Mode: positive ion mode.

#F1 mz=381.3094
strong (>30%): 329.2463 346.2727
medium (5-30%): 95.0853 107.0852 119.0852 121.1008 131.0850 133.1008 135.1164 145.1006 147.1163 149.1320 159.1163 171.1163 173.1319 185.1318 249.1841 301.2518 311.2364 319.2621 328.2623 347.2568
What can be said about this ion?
Mass differences fit H2O + NH3 to 346.2727. By mass alone: 173.1319 C13H17+, 171.1163 C13H15+, 159.1163 C12H15+, 149.1320 C11H17+, 147.1163 C11H15+, 145.1006 C11H13+, 135.1164 C10H15+, 133.1008 C10H13+, 131.0850 C10H11+, 121.1008 C9H13+, 119.0852 C9H11+, 107.0852 C8H11+, 95.0853 C7H11+. Tentative formulas, best first: C22H41N2O3+, score 0.16. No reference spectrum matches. Eluted at 9.7 min.

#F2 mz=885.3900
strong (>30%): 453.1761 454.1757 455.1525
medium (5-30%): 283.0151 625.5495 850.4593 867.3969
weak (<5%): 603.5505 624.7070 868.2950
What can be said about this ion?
Best ion formula, uncertain: C48H60NaO14+. What was isolated is the M+2 isotope of that ion. Estimated probability 0.58. Eluted at 10.1 min.

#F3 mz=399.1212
strong (>30%): 213.0537 [C13H9O3+]
medium (5-30%): 119.0851 [C9H11+] 285.1389 399.1211 [precursor]
weak (<5%): 133.0642 [C9H9O+] 195.1008
Identity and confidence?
Best ion formula, uncertain: C25H19O5+. Class: Benzene and substituted derivatives. Estimated probability 0.66. Eluted at 10.4 min.
Structure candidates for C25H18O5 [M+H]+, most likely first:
  bis[4-(4-hydroxyphenoxy)phenyl]methanone, O=C(c1ccc(Oc2ccc(O)cc2)cc1)c1ccc(Oc2ccc(O)cc2)cc1 24%
  bis[4-hydroxy-2-(4-hydroxyphenyl)phenyl]methanone, O=C(c1ccc(O)cc1-c1ccc(O)cc1)c1ccc(O)cc1-c1ccc(O)cc1 9%
  bis[4-(3-hydroxyphenoxy)phenyl]methanone, O=C(c1ccc(Oc2cccc(O)c2)cc1)c1ccc(Oc2cccc(O)c2)cc1 7%
  bis[4-(2-hydroxyphenoxy)phenyl]methanone, O=C(c1ccc(Oc2ccccc2O)cc1)c1ccc(Oc2ccccc2O)cc1 5%
  bis[3-hydroxy-2-(4-hydroxyphenyl)phenyl]methanone, O=C(c1cccc(O)c1-c1ccc(O)cc1)c1cccc(O)c1-c1ccc(O)cc1 4%
  other 51%

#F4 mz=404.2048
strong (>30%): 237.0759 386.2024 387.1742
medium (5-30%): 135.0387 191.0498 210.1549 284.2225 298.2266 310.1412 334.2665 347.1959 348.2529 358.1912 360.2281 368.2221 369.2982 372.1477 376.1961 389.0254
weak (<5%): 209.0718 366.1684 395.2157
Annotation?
Best ion formula, uncertain: C22H30NO6+. This scan alone may not settle the call. Eluted at 9.6 min.

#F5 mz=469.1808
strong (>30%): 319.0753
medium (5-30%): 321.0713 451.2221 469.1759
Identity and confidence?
Best ion formula, uncertain: C24H30NaO8+. This scan alone may not settle the call. Much of the strong signal is not assigned to this ion. Eluted at 10.2 min.

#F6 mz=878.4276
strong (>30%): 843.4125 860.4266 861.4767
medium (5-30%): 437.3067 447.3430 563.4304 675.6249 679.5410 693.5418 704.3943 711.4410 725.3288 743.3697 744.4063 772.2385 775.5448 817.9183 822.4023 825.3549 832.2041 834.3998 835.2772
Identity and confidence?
Best ion formula, uncertain: C48H64NO14+. Another ion of the same compound would help confirm this. Eluted at 10.0 min.

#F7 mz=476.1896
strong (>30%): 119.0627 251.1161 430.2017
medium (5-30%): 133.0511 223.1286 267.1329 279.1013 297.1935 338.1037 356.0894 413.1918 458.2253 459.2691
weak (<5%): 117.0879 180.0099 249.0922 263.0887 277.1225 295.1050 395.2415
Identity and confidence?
Best ion formula, uncertain: C24H30NO9+. This scan alone may not settle the call. Eluted at 10.3 min.

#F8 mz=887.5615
strong (>30%): 473.1869 627.5505 869.4208
medium (5-30%): 282.9448 343.3202 [C21H43O3+] 472.3525 473.9821 603.4346 [C33H64O7P+] 605.5239 [C35H74O5P+] 753.2975 834.2780 841.3842 851.4280 852.5131 870.4010 871.1672
weak (<5%): 471.1110 583.3668 628.6011 702.5546 754.3004 768.3088
Best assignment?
Probably PI 38:4, C47H83O13P, as [M+H]+. This scan alone may not settle the call. Estimated probability 0.70. Eluted at 10.5 min.

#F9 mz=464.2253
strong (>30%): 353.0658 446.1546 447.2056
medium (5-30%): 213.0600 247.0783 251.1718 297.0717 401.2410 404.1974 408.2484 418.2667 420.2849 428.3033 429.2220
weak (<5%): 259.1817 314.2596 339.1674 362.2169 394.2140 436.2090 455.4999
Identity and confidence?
Best ion formula, uncertain: C24H34NO8+. Another ion of the same compound would help confirm this. Much of the strong signal is not assigned to this ion. Eluted at 10.2 min.

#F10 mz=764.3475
strong (>30%): 113.0592 [C6H9O2+] 173.0951 [C12H13O+]
medium (5-30%): 101.0229 [C4H5O3+] 133.0640 [C9H9O+] 135.0796 [C9H11O+] 159.0645 [C7H11O4+] 175.0593 [C7H11O5+] 184.0724 191.1057 [C12H15O2+] 209.1161 [C12H17O3+] 233.1005 [C10H17O6+] 305.1518 [C21H21O2+] 349.1630 [C19H25O6+]
weak (<5%): 201.1109 [C10H17O4+] 291.1215 [C16H19O5+] 309.1313 [C16H21O6+]
Annotation?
C38H54NO15+; most likely C38H50O15 as [M+NH4]+. No structure assigned. Estimated probability 0.73. Eluted at 9.5 min.

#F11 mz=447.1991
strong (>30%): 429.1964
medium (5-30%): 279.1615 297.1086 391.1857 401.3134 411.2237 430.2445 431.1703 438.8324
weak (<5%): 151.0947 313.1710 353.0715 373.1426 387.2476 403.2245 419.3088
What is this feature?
Best ion formula, uncertain: C24H31O8+. Much of the strong signal is not assigned to this ion. Eluted at 9.8 min.

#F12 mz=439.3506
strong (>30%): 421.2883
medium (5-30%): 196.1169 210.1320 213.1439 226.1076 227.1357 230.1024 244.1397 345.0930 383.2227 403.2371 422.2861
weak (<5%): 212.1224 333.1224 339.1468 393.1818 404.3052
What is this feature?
Best ion formula, uncertain: C25H47N2O4+. This scan alone may not settle the call. Much of the strong signal is not assigned to this ion. Eluted at 9.6 min.

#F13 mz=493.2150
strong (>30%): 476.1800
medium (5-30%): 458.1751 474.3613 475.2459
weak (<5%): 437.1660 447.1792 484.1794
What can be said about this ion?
Best ion formula, uncertain: C24H33N2O9+. This scan alone may not settle the call. Eluted at 9.8 min.

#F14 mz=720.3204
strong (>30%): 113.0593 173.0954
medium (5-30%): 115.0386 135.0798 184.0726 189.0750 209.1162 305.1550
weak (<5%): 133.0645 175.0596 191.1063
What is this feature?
By mass alone: 135.0798 C9H11O+, 115.0386 C5H7O3+, 113.0593 C6H9O2+. Formula: undetermined. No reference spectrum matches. Eluted at 10.0 min.

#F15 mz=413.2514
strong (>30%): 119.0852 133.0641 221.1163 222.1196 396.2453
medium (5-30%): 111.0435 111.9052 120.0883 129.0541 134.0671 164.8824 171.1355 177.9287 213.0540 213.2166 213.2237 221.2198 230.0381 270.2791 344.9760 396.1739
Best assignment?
Best ion formula, uncertain: C22H37O7+. This scan alone may not settle the call. Much of the strong signal is not assigned to this ion. Eluted at 9.7 min.

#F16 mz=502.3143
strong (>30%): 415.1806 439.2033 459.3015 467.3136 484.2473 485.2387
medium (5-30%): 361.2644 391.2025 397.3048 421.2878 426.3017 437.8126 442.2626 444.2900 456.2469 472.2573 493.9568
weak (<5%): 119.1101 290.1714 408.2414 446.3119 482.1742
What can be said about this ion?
Composition C29H44NO6+; not identified further. This scan alone may not settle the call. Much of the strong signal is not assigned to this ion. Eluted at 9.9 min.

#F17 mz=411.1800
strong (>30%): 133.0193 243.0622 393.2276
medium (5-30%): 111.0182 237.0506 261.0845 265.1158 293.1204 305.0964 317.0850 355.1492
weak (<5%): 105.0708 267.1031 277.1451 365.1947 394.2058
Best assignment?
Best ion formula, uncertain: C24H27O6+. This scan alone may not settle the call. Much of the strong signal is not assigned to this ion. Eluted at 9.6 min.

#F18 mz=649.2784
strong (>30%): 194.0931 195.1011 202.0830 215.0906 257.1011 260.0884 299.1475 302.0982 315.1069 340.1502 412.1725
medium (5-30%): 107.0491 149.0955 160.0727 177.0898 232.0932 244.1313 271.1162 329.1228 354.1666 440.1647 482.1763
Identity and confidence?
By mass alone: 149.0955 C10H13O+, 107.0491 C7H7O+. Tentative formulas, best first: C28H45N2O15+, score 0.10. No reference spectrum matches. Eluted at 9.8 min.

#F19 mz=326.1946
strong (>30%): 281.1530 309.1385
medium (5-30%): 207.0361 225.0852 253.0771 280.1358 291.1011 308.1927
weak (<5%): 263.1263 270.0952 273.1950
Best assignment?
Composition C17H28NO5+; not identified further. This scan alone may not settle the call. Much of the strong signal is not assigned to this ion. Eluted at 9.9 min.

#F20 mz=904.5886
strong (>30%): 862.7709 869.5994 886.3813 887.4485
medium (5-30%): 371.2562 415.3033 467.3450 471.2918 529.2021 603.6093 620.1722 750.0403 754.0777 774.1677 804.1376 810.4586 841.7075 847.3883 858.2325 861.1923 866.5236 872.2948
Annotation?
Best ion formula, uncertain: C47H87NO13P+. This scan alone may not settle the call. Much of the strong signal is not assigned to this ion. Eluted at 10.5 min.

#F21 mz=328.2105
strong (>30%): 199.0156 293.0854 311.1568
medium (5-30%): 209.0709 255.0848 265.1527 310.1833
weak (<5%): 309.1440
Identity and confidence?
Composition C17H30NO5+; not identified further. This scan alone may not settle the call. Much of the strong signal is not assigned to this ion. Eluted at 10.0 min.

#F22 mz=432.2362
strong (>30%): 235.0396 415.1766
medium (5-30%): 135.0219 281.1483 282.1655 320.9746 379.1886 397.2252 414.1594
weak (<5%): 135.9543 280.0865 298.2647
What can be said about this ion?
Best ion formula, uncertain: C24H34NO6+. This scan alone may not settle the call. Much of the strong signal is not assigned to this ion. Eluted at 9.9 min.

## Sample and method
Organism: Homo sapiens
Instrument: LTQ Orbitrap Velos
Preparation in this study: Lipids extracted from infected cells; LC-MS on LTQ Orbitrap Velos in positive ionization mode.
Run details: method: lipidomics, positive ionization, LTQ Orbitrap Velos; material: cells; dose: MOI 5; time: 24 h post-infection; treatment: mock infection; strain: 2B4
Project: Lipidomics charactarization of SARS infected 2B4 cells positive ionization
Keywords: proteomics
Repository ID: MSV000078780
